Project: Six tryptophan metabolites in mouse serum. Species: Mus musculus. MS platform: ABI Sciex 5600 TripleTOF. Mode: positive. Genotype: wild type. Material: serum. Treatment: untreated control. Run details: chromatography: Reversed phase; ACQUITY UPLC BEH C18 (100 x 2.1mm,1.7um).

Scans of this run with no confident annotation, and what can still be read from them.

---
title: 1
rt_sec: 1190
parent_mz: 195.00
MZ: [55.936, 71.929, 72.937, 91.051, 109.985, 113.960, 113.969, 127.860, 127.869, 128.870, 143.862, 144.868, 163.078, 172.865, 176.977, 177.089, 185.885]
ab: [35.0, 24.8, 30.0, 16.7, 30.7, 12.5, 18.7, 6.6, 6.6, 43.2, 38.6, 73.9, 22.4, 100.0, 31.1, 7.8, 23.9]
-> Likely inorganic or metal-containing ion.

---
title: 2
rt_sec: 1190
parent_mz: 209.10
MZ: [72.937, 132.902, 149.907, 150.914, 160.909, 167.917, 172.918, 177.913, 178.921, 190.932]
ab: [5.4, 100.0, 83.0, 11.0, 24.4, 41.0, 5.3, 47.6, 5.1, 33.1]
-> Likely inorganic or metal-containing ion.

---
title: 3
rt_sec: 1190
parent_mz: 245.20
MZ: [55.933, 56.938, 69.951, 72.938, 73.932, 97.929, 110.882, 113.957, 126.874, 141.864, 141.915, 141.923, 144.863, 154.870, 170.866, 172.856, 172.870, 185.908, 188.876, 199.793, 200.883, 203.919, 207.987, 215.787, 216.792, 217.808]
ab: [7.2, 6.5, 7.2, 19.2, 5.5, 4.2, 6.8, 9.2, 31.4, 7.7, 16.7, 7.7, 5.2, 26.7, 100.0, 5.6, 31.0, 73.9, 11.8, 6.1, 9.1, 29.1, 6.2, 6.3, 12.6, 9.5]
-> Likely inorganic or metal-containing ion.

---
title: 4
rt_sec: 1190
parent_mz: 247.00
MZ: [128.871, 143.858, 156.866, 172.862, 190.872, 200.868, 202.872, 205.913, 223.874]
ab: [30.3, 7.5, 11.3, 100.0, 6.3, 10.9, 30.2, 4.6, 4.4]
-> Likely inorganic or metal-containing ion.

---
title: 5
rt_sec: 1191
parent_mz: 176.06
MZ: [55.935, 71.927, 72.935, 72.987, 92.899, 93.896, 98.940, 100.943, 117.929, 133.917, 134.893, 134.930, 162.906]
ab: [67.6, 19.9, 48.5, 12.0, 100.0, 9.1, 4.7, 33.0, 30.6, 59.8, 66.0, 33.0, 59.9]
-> Likely inorganic or metal-containing ion. A better scan would help confirm this.

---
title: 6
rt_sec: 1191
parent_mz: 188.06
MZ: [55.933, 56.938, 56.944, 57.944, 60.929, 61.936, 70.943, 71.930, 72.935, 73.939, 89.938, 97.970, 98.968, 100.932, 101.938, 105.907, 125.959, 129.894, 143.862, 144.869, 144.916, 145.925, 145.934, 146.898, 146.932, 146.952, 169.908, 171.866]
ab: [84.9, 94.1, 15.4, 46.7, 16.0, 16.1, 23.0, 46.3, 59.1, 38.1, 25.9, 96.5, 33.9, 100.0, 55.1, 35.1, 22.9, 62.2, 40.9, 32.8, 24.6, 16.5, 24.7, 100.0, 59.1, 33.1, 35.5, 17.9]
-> Likely inorganic or metal-containing ion. A better scan would help confirm this. The spectrum may be mixed.

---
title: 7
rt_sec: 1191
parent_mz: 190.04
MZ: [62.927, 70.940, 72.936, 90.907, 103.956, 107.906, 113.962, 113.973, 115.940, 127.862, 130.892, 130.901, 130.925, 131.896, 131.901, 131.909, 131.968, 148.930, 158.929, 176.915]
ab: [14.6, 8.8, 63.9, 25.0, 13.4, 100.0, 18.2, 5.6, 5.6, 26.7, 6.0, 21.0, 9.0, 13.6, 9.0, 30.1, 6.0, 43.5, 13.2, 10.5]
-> Likely inorganic or metal-containing ion.

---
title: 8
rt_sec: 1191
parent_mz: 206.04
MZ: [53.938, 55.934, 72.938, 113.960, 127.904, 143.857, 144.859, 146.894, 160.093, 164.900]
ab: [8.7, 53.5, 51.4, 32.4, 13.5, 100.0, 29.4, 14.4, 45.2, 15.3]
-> Likely inorganic or metal-containing ion. A better scan would help confirm this.
